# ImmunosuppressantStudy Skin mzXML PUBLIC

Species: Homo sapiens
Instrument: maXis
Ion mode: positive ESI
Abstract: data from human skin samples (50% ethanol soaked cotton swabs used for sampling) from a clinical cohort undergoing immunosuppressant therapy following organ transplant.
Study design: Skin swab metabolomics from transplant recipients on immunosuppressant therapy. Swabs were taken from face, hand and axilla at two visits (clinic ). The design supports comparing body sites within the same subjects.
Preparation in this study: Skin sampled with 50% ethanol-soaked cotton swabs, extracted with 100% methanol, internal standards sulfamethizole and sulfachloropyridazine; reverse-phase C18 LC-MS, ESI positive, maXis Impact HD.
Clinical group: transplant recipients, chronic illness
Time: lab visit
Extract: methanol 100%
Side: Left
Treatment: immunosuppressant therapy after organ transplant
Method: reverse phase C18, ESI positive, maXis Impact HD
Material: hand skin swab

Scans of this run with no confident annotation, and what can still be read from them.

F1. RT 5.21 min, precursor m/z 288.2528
88.0775;34
89.0759;14
106.0871;100 (C4H12NO2+)
145.0528;12
226.2172;14 (C14H28NO+ (C2H6O2 lost))
227.2008;98 (C14H27O2+ (C2H7NO lost))
228.2037;22
229.2097;11
270.2407;36
271.2462;14
[M+H]+ of C16H33NO3; probably Lauryl diethanolamide, CCCCCCCCCCCC(=O)N(CCO)CCO or a near isomer. A better scan would help confirm this. Confidence 0.90.
Candidates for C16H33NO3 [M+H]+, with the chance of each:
  Lauryl diethanolamide, CCCCCCCCCCCC(=O)N(CCO)CCO: 0.14
  none of these: 0.86

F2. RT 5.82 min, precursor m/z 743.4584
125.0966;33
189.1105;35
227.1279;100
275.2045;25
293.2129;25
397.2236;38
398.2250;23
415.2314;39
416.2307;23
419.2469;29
Fragments with one fitting formula: 125.0966 C8H13O+.

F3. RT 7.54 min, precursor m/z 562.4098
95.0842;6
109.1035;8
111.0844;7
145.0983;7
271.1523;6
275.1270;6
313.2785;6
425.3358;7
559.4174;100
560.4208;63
Best ion formula, uncertain: C33H56NO6+. Some main peaks are unassigned, so the spectrum may be mixed.

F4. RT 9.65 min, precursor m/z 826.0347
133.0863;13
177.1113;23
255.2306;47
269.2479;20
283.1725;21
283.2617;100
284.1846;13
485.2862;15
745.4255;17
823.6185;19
Fragments with one fitting formula: 133.0863 C6H13O3+.

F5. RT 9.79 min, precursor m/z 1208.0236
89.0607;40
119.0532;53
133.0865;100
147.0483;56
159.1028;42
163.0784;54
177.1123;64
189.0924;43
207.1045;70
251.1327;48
Fragments with one fitting formula: 133.0865 C6H13O3+, 89.0607 C4H9O2+.

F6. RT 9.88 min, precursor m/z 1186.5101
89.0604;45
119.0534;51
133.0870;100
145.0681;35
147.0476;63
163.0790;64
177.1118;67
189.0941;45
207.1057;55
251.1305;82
Fragments with one fitting formula: 133.0870 C6H13O3+, 89.0604 C4H9O2+.

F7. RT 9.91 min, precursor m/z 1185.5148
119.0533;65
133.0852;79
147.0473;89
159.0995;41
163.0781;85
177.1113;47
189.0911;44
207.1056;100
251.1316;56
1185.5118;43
Unknown.

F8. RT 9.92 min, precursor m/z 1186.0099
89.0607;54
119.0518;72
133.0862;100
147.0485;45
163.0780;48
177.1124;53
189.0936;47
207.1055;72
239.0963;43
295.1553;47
Fragments with one fitting formula: 89.0607 C4H9O2+.

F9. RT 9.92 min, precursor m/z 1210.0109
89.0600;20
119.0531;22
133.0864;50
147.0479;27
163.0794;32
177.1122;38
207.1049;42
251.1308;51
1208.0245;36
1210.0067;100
Fragments with one fitting formula: 133.0864 C6H13O3+, 89.0600 C4H9O2+.

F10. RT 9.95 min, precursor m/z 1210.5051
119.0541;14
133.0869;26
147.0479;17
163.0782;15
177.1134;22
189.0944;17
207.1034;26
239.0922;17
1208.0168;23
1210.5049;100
Fragments with one fitting formula: 133.0869 C6H13O3+.
